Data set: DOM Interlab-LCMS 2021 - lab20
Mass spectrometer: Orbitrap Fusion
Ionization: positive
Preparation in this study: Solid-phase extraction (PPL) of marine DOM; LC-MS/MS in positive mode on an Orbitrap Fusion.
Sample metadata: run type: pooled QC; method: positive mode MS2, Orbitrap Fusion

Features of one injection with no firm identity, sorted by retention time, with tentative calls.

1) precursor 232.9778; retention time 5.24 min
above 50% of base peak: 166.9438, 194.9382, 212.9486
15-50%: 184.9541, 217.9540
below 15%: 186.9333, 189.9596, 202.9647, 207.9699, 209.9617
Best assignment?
Reads as inorganic or metal-containing ion. (p = 0.80)

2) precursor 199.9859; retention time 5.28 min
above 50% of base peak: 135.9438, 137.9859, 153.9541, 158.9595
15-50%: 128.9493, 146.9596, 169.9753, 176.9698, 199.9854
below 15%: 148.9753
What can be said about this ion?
Reads as inorganic or metal-containing ion. (p = 0.80)

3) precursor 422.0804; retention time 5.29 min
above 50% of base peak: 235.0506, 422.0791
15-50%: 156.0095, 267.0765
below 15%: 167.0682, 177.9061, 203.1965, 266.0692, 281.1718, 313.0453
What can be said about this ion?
C18H20N3O5S2+; most likely C18H19N3O5S2 as [M+H]+. No structure assigned. Likely class: Benzene and substituted derivatives. (p = 0.77).
Assigned peaks: 156.0095 C6H6NO2S+ | 167.0682 C9H11O3+ | 235.0506 C11H11N2O2S+ | 267.0765 C12H15N2O3S+ | 422.0791 C18H20N3O5S2+ precursor

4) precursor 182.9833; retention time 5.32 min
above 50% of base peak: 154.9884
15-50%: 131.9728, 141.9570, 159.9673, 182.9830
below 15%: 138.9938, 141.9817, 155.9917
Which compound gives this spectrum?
Reads as inorganic or metal-containing ion. (p = 0.80)

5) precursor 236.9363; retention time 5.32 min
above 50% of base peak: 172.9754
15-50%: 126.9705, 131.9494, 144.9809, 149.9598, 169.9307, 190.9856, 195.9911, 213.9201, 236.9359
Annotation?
Reads as inorganic or metal-containing ion. (p = 0.80)

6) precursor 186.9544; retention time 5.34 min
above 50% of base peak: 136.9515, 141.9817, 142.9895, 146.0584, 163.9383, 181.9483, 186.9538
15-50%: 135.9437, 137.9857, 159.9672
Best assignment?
Reads as inorganic or metal-containing ion. (p = 0.80)

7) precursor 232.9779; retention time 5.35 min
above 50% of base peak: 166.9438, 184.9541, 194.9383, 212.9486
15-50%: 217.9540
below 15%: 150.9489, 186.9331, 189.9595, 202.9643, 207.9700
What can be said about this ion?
Reads as inorganic or metal-containing ion. (p = 0.80)

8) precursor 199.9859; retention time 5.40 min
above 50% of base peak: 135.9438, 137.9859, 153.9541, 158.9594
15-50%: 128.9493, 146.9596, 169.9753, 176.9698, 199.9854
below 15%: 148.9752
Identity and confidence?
Reads as inorganic or metal-containing ion. (p = 0.80)

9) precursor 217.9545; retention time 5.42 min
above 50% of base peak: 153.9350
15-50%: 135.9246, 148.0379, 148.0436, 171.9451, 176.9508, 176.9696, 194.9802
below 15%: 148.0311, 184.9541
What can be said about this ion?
Reads as inorganic or metal-containing ion. (p = 0.80)

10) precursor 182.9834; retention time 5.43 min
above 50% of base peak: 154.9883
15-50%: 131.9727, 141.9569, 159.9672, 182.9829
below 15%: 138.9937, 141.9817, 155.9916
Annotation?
Reads as inorganic or metal-containing ion. (p = 0.80)

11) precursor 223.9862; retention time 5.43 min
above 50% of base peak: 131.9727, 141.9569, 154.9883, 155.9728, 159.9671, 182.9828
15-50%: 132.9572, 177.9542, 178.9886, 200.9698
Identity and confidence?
Reads as inorganic or metal-containing ion. (p = 0.80)

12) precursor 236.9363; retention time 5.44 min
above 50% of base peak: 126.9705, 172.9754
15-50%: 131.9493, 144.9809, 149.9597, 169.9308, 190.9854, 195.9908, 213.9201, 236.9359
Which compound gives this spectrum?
Reads as inorganic or metal-containing ion. (p = 0.80)

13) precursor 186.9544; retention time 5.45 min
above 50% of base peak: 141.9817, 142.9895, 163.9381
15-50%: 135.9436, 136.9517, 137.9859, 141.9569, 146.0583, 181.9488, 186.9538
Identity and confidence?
Reads as inorganic or metal-containing ion. (p = 0.80)

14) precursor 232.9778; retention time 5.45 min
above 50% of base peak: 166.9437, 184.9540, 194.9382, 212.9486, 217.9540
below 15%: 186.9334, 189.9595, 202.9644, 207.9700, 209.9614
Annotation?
Reads as inorganic or metal-containing ion. (p = 0.80)

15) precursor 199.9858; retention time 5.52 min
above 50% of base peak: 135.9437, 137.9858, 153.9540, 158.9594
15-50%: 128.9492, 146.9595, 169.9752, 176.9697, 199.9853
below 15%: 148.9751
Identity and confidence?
Reads as inorganic or metal-containing ion. (p = 0.80)

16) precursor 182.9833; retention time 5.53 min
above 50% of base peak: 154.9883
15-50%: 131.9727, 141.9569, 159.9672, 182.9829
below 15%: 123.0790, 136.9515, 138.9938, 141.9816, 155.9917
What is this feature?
Reads as inorganic or metal-containing ion. (p = 0.80)

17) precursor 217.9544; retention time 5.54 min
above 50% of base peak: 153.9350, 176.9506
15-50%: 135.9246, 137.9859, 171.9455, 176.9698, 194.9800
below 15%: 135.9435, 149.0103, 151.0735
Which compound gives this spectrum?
Reads as inorganic or metal-containing ion. (p = 0.80)

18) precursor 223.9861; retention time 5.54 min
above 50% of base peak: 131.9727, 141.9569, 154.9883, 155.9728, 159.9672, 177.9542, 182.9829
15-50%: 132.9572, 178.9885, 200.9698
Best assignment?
Reads as inorganic or metal-containing ion. (p = 0.80)

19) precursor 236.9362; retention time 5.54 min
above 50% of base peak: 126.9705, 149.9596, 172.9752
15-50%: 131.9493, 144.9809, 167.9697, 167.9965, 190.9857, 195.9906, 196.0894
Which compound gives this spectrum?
Reads as inorganic or metal-containing ion. (p = 0.80)

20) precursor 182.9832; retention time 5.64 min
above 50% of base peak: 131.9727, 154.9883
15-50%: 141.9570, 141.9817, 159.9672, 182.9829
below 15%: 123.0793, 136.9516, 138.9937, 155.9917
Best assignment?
Reads as inorganic or metal-containing ion. (p = 0.80)

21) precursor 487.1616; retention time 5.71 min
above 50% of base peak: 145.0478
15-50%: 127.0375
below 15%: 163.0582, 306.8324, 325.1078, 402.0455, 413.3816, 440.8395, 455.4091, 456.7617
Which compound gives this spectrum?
C18H31O15+; most likely C18H30O15 as [M+H]+. No structure assigned. Likely class: Organooxygen compounds. (p = 0.89).
Assigned peaks: 127.0375 C6H7O3+ | 145.0478 C6H9O4+ | 163.0582 C6H11O5+

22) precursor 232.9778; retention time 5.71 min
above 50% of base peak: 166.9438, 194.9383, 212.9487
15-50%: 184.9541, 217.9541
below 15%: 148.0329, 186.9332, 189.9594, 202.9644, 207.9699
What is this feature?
Reads as inorganic or metal-containing ion. (p = 0.80)

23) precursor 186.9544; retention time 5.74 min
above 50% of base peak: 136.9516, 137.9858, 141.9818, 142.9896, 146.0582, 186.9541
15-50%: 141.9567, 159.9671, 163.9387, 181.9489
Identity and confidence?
Reads as inorganic or metal-containing ion. (p = 0.80)

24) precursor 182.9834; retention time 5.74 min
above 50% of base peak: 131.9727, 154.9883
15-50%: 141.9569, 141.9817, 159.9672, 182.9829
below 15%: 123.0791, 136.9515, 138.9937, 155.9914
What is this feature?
Reads as inorganic or metal-containing ion. (p = 0.80)

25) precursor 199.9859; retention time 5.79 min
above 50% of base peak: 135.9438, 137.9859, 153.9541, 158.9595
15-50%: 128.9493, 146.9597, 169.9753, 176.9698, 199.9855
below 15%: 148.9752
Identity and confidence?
Reads as inorganic or metal-containing ion. (p = 0.80)

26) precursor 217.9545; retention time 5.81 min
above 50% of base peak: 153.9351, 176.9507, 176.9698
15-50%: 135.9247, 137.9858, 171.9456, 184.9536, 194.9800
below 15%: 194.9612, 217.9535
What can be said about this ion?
Reads as inorganic or metal-containing ion. (p = 0.80)

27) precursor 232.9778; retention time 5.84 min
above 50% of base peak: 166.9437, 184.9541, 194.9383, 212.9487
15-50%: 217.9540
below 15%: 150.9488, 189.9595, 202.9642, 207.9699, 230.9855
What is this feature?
Reads as inorganic or metal-containing ion. (p = 0.80)

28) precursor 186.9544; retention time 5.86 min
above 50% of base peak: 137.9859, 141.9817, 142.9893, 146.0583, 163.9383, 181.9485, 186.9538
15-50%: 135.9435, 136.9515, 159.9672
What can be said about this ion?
Reads as inorganic or metal-containing ion. (p = 0.80)

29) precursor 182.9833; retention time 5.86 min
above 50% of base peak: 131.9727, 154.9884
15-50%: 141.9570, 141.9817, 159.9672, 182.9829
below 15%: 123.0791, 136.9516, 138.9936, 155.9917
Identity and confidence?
Reads as inorganic or metal-containing ion. (p = 0.80)

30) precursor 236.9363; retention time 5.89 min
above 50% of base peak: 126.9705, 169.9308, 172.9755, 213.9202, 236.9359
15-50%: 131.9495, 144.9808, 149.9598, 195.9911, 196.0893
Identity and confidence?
Reads as inorganic or metal-containing ion. (p = 0.80)

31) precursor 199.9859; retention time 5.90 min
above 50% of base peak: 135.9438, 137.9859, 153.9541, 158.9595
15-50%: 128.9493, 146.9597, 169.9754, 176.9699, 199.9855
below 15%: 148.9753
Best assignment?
Reads as inorganic or metal-containing ion. (p = 0.80)

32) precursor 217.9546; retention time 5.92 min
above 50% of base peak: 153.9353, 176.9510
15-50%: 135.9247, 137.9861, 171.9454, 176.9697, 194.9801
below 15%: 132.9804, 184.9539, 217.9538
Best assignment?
Reads as inorganic or metal-containing ion. (p = 0.80)

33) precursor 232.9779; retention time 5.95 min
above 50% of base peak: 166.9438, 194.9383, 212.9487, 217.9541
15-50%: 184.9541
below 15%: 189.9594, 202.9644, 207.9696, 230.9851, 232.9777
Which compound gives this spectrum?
Reads as inorganic or metal-containing ion. (p = 0.80)

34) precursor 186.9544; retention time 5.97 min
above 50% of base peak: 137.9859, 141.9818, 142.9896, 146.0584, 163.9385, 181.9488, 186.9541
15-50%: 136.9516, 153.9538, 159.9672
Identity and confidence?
Reads as inorganic or metal-containing ion. (p = 0.80)
